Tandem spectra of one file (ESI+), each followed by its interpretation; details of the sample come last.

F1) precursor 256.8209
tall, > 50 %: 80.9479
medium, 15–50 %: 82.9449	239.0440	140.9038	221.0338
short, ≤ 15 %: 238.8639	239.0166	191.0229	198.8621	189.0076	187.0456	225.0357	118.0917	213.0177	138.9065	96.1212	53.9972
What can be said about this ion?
Reads as inorganic or metal-containing ion. (p = 0.80). Retention time: 6.2 min.

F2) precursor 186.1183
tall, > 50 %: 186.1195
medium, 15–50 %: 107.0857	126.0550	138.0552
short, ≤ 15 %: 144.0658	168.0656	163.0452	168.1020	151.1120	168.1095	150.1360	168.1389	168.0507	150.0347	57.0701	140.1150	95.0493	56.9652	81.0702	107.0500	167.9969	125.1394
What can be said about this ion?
No confident match or formula. Retention time: 6.0 min.

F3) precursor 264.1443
tall, > 50 %: 264.1434 [precursor]	232.1183 [C10H18NO5+ (CH4O lost)]
medium, 15–50 %: 215.8653	246.1329 [C11H20NO5+ (H2O lost)]	214.1067 [C10H16NO4+ (CH6O2 lost)]	246.0967	196.0963 [C10H14NO3+ (CH8O3 lost)]	246.1120	126.0548 [C6H8NO2+]
short, ≤ 15 %: 111.0439 [C6H7O2+]	128.0703 [C6H10NO2+]	154.0864 [C8H12NO2+]	84.0443 [C4H6NO+]	129.0543 [C6H9O3+]	86.0963 [C5H12N+]	182.0804 [C9H12NO3+ (C2H10O3 lost)]	85.0283 [C4H5O2+]	84.0807 [C5H10N+]	200.0916 [C9H14NO4+ (C2H8O2 lost)]	130.0862 [C6H12NO2+]	110.0597 [C6H8NO+]	102.0913 [C5H12NO+]
What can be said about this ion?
Likely formula C11H21NO6 ([M+H]+, ion C11H22NO6+). (p = 0.86). Retention time: 6.6 min.

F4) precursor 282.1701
tall, > 50 %: 282.1693 [precursor]
short, ≤ 15 %: 236.1284 [C13H18NO3+ (C2H6O lost)]	264.1217	224.0919 [C11H14NO4+ (C4H10 lost)]	264.1585	178.0866 [C10H12NO2+]	151.0756 [C9H11O2+]	194.1178 [C11H16NO2+ (C4H8O2 lost)]	264.1410	264.0864	136.0618	149.0961 [C10H13O+]	246.1123	240.1231 [C12H18NO4+ (C3H6 lost)]	191.1067 [C12H15O2+ (C3H9NO2 lost)]	246.1313	222.1118 [C12H16NO3+ (C3H8O lost)]	126.0547 [C6H8NO2+]	74.0235 [C2H4NO2+]	218.1167	217.2308	222.1482 [C13H20NO2+ (C2H4O2 lost)]
What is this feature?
Likely formula C15H23NO4 ([M+H]+, ion C15H24NO4+). (p = 0.87). Retention time: 6.8 min.

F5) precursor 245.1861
tall, > 50 %: 245.1862 [precursor]	228.1597 [C12H22NO3+ (NH3 lost)]
medium, 15–50 %: 114.0915 [C6H12NO+ (*C(=O)CCCCCN)]
short, ≤ 15 %: 132.1020 [C6H14NO2+ (*NCCCCCC(=O)O)]	227.1755 [C12H23N2O2+ (H2O lost)]	115.0391 [C5H7O3+]	86.0965 [C5H12N+ (*CCCCCN)]	96.0809 [C6H10N+]	217.1339	144.0657 [C6H10NO3+]	72.0809 [C4H10N+ (*CCCCN)]
What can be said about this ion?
Likely N-(6-aminohexanoyl)-6-aminohexanoic acid, NCCCCCC(=O)NCCCCCC(=O)O (C12H24N2O3, [M+H]+). Class: Fatty Acyls. (p = 0.71). Retention time: 7.0 min.
Structure candidates for C12H24N2O3 [M+H]+, most likely first: N-(6-aminohexanoyl)-6-aminohexanoic acid, NCCCCCC(=O)NCCCCCC(=O)O: 0.71 | other: 0.29

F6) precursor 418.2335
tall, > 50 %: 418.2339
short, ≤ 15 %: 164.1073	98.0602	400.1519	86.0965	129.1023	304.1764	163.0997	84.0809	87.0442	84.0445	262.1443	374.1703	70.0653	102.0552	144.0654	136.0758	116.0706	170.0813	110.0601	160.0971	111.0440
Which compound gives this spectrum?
Low-mass fragments fit 170.0813 C8H12NO3+, 164.1073 C10H14NO+, 160.0971 C7H14NO3+, 144.0654 C6H10NO3+, 136.0758 C8H10NO+, 129.1023 C6H13N2O+, 116.0706 C5H10NO2+, 111.0440 C6H7O2+, 110.0601 C6H8NO+, 102.0552 C4H8NO2+, 98.0602 C5H8NO+, 87.0442 C4H7O2+, 86.0965 C5H12N+, 84.0809 C5H10N+, 84.0445 C4H6NO+, 70.0653 C4H8N+. Commonly read as 136.0758 (tyrosine immonium), 86.0965 (leucine or isoleucine immonium), 84.0809 (lysine or pipecolate immonium), though other structures fit. Retention time: 6.8 min.

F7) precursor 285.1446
tall, > 50 %: 285.1448 [precursor]
medium, 15–50 %: 268.9786
short, ≤ 15 %: 245.1133 [C10H17N2O5+ (C3H4 lost)]	267.1333 [C13H19N2O4+ (H2O lost)]	197.0923 [C9H13N2O3+ (C4H8O2 lost)]	270.1208 [C12H18N2O5+•]	281.1862	225.1233 [C11H17N2O3+ (C2H4O2 lost)]	267.0982	239.1034 [C11H15N2O4+ (C2H6O lost)]	226.1306 [C11H18N2O3+•]	239.1394 [C12H19N2O3+ (CH2O2 lost)]	70.0652 [C4H8N+]	84.0807 [C5H10N+]	111.0441 [C6H7O2+]	72.0809 [C4H10N+]	241.0827 [C10H13N2O5+ (C3H8 lost)]	136.0760 [C8H10NO+]	268.0815	222.1118 [C12H16NO3+ (CH5NO2 lost)]	270.9577	221.1286 [C12H17N2O2+ (CH2O2 + H2O lost)]
Best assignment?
Likely formula C13H20N2O5 ([M+H]+, ion C13H21N2O5+). Class: Carboxylic acids and derivatives. (p = 0.84). Retention time: 6.8 min.

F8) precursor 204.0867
tall, > 50 %: 138.0551 [C7H8NO2+ (CH6O3 lost)]	126.0550 [C6H8NO2+ (C2H6O3 lost)]
medium, 15–50 %: 144.0657 [C6H10NO3+ (C2H4O2 lost)]	186.0761 [C8H12NO4+ (H2O lost)]	204.0880 [precursor]	168.0658 [C8H10NO3+ (2 H2O lost)]
short, ≤ 15 %: 98.0601 [C5H8NO+]	186.1126	84.0445 [C4H6NO+]	60.0447 [C2H6NO+]	168.1020	85.0284 [C4H5O2+]	162.0997	126.0914 [C7H12NO+ (CH2O4 lost)]	83.0491 [C5H7O+]	162.0761 [C6H12NO4+ (C2H2O lost)]	145.0496 [C6H9O4+ (C2H5NO lost)]	172.0970	97.0286 [C5H5O2+]	130.0866 [C6H12NO2+ (C2H2O3 lost)]	96.0445 [C5H6NO+]	142.0868 [C7H12NO2+ (CH2O3 lost)]
Which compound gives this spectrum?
[M+H-H2O]+ of C8H15NO6; probably N-acetylglucosamine, CC(=O)NC1C(O)OC(CO)C(O)C1O or a near isomer. Class: Organooxygen compounds. (p = 0.75). Retention time: 6.4 min.
Structure candidates for C8H15NO6 [M+H-H2O]+, most likely first: N-acetylglucosamine, CC(=O)NC1C(O)OC(CO)C(O)C1O: 0.44 | N-Acetyl-D-Mannosamine, CC(=O)NC(C=O)C(O)C(O)C(O)CO: 0.05 | other: 0.51

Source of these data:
Listed for the study as a whole: Synechococcus, environmental samples
Acquired on: Q Exactive HF
Study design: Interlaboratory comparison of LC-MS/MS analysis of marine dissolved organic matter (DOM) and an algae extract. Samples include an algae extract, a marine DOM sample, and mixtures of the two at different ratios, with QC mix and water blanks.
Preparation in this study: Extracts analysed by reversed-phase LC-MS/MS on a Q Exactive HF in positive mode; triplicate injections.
Method: positive mode LC-MS/MS, Q Exactive HF
Title: DOM Interlab-LCMS 2021 - Lab24
Accession: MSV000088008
